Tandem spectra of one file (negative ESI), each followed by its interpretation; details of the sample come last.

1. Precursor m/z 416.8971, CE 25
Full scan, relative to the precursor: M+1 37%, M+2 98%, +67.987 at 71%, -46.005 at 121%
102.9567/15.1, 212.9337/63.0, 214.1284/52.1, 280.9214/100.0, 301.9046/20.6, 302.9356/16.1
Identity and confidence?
Reads as inorganic or metal-containing ion. Eluted at 345 s.

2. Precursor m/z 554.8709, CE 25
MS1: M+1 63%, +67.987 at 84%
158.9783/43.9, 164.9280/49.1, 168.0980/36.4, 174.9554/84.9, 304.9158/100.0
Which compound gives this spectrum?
Reads as inorganic or metal-containing ion. Eluted at 342 s.

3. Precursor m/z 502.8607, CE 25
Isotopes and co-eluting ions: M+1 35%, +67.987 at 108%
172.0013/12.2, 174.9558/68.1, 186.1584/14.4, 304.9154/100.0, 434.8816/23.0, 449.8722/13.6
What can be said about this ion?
Reads as inorganic or metal-containing ion. A better scan would help confirm this. Eluted at 343 s.

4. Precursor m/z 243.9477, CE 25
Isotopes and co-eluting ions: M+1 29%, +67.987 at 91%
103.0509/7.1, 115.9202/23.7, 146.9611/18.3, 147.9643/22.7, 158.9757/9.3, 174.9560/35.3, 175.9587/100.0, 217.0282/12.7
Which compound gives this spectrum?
Reads as inorganic or metal-containing ion. Eluted at 340 s.

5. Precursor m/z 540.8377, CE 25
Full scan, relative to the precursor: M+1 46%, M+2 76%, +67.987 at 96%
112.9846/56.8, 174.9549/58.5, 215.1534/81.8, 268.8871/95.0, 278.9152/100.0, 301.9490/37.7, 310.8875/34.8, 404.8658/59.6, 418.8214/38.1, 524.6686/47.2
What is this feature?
Reads as inorganic or metal-containing ion. Eluted at 341 s.

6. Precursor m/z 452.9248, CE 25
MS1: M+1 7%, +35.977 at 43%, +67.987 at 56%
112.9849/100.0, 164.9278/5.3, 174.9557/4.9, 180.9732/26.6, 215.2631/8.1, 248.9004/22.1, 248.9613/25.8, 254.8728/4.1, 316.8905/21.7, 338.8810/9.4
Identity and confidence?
Reads as inorganic or metal-containing ion. Eluted at 341 s.

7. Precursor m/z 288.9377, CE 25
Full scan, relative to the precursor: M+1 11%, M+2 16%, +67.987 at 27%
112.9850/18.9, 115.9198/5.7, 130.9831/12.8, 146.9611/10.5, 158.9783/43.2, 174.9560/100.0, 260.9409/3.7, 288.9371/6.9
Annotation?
Reads as inorganic or metal-containing ion. Eluted at 345 s.

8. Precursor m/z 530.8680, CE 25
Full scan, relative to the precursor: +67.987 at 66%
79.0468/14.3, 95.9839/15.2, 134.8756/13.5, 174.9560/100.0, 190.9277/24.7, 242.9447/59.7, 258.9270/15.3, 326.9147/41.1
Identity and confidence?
Reads as inorganic or metal-containing ion. Eluted at 344 s.

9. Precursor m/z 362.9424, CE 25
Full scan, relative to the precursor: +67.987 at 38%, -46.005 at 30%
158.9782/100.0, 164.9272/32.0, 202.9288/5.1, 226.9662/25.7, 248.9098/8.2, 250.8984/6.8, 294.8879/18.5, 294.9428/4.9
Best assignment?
Reads as inorganic or metal-containing ion. Eluted at 343 s.

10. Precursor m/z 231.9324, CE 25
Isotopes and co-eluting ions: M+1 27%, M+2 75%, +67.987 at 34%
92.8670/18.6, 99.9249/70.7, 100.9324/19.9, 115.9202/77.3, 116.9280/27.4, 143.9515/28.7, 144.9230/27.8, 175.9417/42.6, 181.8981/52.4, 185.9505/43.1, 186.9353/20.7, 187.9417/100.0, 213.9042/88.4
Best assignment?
Reads as inorganic or metal-containing ion. Eluted at 346 s.

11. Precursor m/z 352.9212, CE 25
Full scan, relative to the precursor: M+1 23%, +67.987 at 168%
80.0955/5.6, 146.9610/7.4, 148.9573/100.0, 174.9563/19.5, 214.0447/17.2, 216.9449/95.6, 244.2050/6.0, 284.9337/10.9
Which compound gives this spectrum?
Reads as inorganic or metal-containing ion. Eluted at 341 s.

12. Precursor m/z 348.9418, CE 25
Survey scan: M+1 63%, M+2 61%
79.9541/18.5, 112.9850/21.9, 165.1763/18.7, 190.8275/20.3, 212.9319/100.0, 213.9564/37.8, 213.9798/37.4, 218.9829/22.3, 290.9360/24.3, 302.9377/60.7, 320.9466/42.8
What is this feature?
Reads as inorganic or metal-containing ion. Eluted at 342 s.

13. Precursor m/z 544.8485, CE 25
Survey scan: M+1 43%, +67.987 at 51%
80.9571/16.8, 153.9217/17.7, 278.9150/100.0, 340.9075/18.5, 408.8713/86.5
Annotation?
Reads as inorganic or metal-containing ion. Eluted at 343 s.

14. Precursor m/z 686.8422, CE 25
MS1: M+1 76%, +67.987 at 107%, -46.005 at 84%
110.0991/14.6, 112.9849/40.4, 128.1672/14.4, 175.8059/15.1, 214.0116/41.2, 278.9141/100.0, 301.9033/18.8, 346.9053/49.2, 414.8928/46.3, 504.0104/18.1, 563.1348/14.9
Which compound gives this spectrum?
Reads as inorganic or metal-containing ion. Eluted at 343 s.

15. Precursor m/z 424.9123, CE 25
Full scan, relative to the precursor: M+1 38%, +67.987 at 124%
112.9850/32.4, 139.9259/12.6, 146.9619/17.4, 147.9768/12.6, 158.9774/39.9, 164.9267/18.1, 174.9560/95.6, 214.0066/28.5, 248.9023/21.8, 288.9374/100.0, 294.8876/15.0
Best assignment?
Reads as inorganic or metal-containing ion. Eluted at 344 s.

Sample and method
Organism: Homo sapiens
Acquired on: ABI Sciex 6600 TripleTOF
Genotype: wild type
Material: Cultured cells
Strain: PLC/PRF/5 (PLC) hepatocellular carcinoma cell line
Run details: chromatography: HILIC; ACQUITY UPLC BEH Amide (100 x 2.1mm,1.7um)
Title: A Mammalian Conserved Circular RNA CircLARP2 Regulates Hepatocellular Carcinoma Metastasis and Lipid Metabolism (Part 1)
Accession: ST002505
